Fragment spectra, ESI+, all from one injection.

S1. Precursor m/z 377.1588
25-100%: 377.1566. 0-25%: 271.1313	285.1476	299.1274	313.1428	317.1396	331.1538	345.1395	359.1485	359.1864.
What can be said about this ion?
Likely formula C20H24O7 ([M+H]+, ion C20H25O7+). (p = 0.80). RT 5.2 min.
Peak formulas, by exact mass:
  271.1313 C17H19O3+
  285.1476 C18H21O3+ loss of C2H4O4
  299.1274 C18H19O4+ loss of C2H6O3
  313.1428 C19H21O4+ loss of CH2O2 + H2O
  359.1485 C20H23O6+ loss of H2O
  377.1566 C20H25O7+ (precursor)

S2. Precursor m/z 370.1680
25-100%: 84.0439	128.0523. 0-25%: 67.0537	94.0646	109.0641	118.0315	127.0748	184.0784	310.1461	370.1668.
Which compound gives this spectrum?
Likely formula C18H27NO5S ([M+H]+, ion C18H28NO5S+). (p = 0.84). RT 5.3 min.
Peak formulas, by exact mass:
  67.0537 C5H7+
  84.0439 C4H6NO+
  94.0646 C6H8N+
  109.0641 C7H9O+
  118.0315 C4H8NOS+
  127.0748 C7H11O2+
  128.0523 C6H10NS+
  184.0784 C9H14NOS+
  310.1461 C16H24NO3S+ loss of C2H4O2
  370.1668 C18H28NO5S+ (precursor)

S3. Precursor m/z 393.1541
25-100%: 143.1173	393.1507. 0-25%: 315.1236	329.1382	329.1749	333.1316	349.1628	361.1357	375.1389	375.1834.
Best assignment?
Tentative composition C20H25O8+. This scan alone may not settle the call. RT 5.2 min.

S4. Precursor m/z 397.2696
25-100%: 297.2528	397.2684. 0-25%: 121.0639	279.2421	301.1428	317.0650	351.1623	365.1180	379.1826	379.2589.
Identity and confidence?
Tentative composition C21H37N2O5+. (p = 0.63). RT 5.2 min.
Peak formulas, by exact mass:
  121.0639 C8H9O+
  279.2421 C17H31N2O+
  297.2528 C17H33N2O2+
  397.2684 C21H37N2O5+ (precursor)

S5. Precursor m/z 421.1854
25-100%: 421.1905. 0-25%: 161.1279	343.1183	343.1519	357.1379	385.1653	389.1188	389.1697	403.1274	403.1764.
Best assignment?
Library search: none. Formula: undetermined. Low-mass fragments fit 161.1279 C7H17N2O2+. RT 5.3 min.

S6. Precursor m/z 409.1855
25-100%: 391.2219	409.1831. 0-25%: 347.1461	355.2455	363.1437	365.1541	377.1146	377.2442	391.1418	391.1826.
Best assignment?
Tentative composition C21H29O8+. This scan alone may not settle the call. RT 5.2 min.

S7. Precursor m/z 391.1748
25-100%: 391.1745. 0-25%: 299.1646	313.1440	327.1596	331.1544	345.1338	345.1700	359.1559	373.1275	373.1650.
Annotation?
Ion formula C21H27O7+; adduct and structure open. This scan alone may not settle the call. RT 5.3 min.

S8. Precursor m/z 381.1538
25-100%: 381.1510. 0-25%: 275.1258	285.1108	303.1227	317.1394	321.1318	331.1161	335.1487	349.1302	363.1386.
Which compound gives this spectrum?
Ion formula C19H25O8+; adduct and structure open. This scan alone may not settle the call. RT 5.2 min.

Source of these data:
Source given for the study: environmental samples
MS platform: LTQ Orbitrap Elite
This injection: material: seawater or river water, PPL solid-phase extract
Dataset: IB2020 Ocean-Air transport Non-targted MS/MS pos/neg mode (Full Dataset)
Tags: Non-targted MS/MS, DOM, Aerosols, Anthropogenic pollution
